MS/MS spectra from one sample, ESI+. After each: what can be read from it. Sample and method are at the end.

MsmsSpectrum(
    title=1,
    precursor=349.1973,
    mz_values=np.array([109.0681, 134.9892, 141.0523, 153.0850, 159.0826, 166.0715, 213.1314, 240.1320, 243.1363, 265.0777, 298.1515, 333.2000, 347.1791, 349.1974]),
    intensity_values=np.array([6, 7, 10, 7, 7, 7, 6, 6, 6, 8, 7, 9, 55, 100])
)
Best ion formula, uncertain: C18H30NaO5+. This scan alone may not settle the call. It comes off at 187 s.

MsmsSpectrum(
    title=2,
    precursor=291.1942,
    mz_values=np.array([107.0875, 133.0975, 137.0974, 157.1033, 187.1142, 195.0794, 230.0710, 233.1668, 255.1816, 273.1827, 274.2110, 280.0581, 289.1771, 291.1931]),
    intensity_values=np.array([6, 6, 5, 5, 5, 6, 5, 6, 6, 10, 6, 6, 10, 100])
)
Best ion formula, uncertain: C18H27O3+. This scan alone may not settle the call. It comes off at 267 s.

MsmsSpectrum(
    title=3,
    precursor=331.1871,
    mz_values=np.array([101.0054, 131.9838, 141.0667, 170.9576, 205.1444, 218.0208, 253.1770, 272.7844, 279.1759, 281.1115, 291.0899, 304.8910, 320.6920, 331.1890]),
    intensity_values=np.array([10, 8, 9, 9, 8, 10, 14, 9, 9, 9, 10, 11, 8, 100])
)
Best ion formula, uncertain: C18H28NaO4+. This scan alone may not settle the call. It comes off at 272 s.

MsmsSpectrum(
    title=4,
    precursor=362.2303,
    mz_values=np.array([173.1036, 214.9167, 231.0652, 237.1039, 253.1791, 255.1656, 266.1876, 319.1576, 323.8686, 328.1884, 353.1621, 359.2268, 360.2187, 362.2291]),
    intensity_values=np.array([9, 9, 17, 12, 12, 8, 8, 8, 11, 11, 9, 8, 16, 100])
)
Best ion formula, uncertain: C21H32NO4+. This scan alone may not settle the call. It comes off at 285 s.

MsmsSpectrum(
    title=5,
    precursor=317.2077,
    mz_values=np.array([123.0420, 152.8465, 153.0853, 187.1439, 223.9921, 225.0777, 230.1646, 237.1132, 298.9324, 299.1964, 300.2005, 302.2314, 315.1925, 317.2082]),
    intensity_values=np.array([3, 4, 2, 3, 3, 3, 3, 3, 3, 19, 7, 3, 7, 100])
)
Best ion formula, uncertain: C18H30NaO3+. Another ion of the same compound would help confirm this. It comes off at 288 s.

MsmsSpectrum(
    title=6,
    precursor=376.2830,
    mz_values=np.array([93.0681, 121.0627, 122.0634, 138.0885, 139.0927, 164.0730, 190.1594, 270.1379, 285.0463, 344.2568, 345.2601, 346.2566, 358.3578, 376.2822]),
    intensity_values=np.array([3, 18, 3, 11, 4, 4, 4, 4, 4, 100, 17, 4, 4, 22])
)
Best ion formula, uncertain: C23H38NO3+. This scan alone may not settle the call. (p = 0.83). It comes off at 323 s.
Fragment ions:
376.2822 = precursor
344.2568 = C22H34NO2+
190.1594 = C13H20N+

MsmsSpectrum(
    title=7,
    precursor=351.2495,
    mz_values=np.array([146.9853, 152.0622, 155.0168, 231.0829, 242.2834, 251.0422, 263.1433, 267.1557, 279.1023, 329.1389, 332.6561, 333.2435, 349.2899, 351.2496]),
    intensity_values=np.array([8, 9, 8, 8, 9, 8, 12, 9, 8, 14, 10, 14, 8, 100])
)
The ion is C19H36NaO4+. Another ion of the same compound would help confirm this. It comes off at 335 s.

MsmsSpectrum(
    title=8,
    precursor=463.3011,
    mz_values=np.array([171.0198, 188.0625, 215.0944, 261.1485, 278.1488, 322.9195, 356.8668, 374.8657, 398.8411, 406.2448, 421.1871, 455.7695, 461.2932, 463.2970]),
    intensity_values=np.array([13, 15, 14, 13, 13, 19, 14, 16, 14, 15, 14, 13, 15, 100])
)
Best ion formula, uncertain: C25H44NaO6+. Another ion of the same compound would help confirm this. It comes off at 388 s.

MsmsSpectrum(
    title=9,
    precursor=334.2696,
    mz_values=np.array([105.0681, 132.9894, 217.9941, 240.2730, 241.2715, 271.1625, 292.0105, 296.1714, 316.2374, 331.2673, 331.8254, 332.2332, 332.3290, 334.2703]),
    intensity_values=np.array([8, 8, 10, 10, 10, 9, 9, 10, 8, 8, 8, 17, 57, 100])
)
Best ion formula, uncertain: C19H37NNaO2+. Another ion of the same compound would help confirm this. It comes off at 390 s.

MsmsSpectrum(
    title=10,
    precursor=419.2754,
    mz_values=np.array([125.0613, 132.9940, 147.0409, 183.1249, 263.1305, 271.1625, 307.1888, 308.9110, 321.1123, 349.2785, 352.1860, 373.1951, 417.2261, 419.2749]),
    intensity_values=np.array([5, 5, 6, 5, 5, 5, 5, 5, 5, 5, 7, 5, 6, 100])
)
Best ion formula, uncertain: C23H40NaO5+. Another ion of the same compound would help confirm this. It comes off at 394 s.

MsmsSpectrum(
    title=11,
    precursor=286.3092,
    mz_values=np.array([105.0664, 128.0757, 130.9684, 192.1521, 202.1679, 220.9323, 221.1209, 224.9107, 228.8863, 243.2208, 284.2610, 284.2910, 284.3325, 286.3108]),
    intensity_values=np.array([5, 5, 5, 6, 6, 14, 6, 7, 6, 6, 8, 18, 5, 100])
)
Best ion formula, uncertain: C18H40NO+. This scan alone may not settle the call. It comes off at 409 s.

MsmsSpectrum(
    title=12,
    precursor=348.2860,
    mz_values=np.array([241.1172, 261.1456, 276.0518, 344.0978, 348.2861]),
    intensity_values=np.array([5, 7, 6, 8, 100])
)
Best ion formula, uncertain: C20H39NNaO2+. Another ion of the same compound would help confirm this. It comes off at 422 s.

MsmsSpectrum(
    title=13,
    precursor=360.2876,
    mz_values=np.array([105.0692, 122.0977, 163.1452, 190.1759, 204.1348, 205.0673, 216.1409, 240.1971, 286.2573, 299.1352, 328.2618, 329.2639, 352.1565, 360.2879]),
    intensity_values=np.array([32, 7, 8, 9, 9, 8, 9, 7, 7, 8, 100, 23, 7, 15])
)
Best ion formula, uncertain: C23H38NO2+. This scan alone may not settle the call. (p = 0.67). It comes off at 422 s.
Fragment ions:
360.2879 = precursor
328.2618 = C22H34NO+
240.1971 = C14H26NO2+
122.0977 = C8H12N+
105.0692 = C8H9+
Candidates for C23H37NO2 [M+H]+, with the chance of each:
Hermitamide A, CCCCCCCC(CC=CCCC(=O)NCCc1ccccc1)OC, p=27%
other, p=73%

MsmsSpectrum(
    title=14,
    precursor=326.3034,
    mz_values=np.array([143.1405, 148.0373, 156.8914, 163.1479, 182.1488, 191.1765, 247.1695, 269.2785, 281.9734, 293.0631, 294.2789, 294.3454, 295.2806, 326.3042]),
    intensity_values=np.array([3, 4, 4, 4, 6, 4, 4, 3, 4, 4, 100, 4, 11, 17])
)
Best ion formula, uncertain: C20H40NO2+. (p = 0.80). It comes off at 424 s.
Fragment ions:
326.3042 = precursor
294.2789 = C19H36NO+
163.1479 = C12H19+

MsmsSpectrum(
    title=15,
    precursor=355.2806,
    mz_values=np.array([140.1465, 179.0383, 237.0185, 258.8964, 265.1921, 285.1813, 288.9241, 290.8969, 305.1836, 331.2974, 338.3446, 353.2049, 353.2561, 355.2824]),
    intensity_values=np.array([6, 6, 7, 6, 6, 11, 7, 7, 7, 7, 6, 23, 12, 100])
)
Best ion formula, uncertain: C19H40NaO4+. Another ion of the same compound would help confirm this. It comes off at 430 s.

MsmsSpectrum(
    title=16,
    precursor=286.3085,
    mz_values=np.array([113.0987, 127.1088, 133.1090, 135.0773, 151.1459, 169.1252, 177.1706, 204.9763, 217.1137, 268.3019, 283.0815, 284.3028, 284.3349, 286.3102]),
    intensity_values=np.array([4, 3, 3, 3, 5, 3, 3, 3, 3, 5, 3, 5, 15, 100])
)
Best ion formula, uncertain: C18H40NO+. This scan alone may not settle the call. It comes off at 444 s.

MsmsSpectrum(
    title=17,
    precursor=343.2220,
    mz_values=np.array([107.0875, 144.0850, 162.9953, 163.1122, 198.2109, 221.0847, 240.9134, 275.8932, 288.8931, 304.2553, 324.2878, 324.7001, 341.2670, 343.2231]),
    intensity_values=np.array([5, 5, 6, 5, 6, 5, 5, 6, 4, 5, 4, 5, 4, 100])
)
Best ion formula, uncertain: C20H32NaO3+. Another ion of the same compound would help confirm this. It comes off at 456 s.

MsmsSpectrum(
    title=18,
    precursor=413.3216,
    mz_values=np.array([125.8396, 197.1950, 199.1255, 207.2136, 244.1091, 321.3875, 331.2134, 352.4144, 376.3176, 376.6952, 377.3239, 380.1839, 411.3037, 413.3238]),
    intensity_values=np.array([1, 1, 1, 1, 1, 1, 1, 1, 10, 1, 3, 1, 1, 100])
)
Best ion formula, uncertain: C22H46NaO5+. Another ion of the same compound would help confirm this. (p = 0.67). It comes off at 480 s.

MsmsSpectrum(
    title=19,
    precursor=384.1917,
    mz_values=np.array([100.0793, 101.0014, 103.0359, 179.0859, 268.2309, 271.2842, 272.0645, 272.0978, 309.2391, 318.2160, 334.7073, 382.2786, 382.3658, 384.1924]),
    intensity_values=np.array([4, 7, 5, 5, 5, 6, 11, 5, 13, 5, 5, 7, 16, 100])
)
Best ion formula, uncertain: C24H27NNaO2+. This scan alone may not settle the call. It comes off at 496 s.

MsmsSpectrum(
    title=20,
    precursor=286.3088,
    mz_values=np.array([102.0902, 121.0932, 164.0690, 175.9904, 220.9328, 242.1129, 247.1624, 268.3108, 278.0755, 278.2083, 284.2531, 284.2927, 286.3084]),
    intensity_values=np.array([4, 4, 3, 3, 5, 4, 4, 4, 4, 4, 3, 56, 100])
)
The ion is C18H40NO+. This scan alone may not settle the call. It comes off at 542 s.

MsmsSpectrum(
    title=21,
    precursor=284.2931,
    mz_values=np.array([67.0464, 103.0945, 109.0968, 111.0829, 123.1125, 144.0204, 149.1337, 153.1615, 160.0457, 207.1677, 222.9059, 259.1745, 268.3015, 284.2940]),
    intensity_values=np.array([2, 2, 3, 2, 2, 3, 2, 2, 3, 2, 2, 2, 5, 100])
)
Best ion formula, uncertain: C18H38NO+. This scan alone may not settle the call. It comes off at 543 s.

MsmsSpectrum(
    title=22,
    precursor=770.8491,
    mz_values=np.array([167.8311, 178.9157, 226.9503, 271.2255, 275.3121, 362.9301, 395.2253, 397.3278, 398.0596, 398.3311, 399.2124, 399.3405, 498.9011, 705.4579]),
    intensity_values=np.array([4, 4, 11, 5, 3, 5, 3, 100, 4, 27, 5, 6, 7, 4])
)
Likely salt cluster ion: C11H7O18F6Na10+. This scan alone may not settle the call. (p = 0.88). It comes off at 545 s.

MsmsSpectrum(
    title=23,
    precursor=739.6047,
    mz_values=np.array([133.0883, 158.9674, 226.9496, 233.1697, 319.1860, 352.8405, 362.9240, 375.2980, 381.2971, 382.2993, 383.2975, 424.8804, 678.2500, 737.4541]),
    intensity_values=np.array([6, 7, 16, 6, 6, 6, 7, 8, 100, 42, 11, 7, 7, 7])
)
Best ion formula, uncertain: C42H84NaO8+. This scan alone may not settle the call. (p = 0.80). It comes off at 550 s.
Fragment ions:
383.2975 = C26H39O2+

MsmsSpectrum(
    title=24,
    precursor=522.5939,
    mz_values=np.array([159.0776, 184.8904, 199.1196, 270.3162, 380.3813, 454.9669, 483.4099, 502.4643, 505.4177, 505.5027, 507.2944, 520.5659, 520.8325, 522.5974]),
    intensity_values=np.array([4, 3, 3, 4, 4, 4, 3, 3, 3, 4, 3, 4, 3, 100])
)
Best ion formula, uncertain: C36H76N+. This scan alone may not settle the call. It comes off at 575 s.

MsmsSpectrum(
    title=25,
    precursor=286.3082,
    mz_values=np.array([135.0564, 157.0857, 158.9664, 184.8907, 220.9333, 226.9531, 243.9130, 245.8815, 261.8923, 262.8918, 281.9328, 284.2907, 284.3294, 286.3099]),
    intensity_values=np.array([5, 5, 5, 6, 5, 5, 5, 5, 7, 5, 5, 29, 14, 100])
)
Best ion formula, uncertain: C18H40NO+. This scan alone may not settle the call. It comes off at 603 s.

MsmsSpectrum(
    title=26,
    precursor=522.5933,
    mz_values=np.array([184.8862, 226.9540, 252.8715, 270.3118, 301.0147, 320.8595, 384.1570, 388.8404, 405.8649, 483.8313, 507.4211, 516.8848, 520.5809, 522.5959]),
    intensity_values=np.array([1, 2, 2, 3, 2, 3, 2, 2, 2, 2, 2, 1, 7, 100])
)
Best ion formula, uncertain: C36H76N+. This scan alone may not settle the call. It comes off at 605 s.

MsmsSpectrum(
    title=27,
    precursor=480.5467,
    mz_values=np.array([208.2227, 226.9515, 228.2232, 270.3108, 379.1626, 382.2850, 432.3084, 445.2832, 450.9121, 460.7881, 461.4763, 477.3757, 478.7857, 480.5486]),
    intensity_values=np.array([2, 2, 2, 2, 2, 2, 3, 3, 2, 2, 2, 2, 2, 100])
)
Best ion formula, uncertain: C33H70N+. This scan alone may not settle the call. It comes off at 623 s.

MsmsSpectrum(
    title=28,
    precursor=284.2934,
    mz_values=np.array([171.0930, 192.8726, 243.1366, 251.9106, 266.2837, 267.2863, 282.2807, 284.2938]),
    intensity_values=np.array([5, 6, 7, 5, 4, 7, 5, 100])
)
Ion C18H38NO+, likely [M+H]+ of C18H37NO; structure open. It comes off at 641 s.

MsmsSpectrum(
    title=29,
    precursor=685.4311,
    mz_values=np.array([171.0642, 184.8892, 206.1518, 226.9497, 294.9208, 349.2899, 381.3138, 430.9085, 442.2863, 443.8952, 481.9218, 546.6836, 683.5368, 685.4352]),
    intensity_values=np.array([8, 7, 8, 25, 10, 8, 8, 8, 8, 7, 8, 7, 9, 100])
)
Best ion formula, uncertain: C42H63NaO4P+. Another ion of the same compound would help confirm this. It comes off at 654 s.

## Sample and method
Species: Cyanobacteria
MS platform: maXis
Preparation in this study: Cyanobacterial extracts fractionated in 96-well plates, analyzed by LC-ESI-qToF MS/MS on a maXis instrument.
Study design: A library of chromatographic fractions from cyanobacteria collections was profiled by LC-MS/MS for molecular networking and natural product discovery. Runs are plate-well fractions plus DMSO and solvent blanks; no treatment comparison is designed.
Sample: method: LC-ESI-qToF MS/MS, maXis
Dataset: Cyanobacteria
Repository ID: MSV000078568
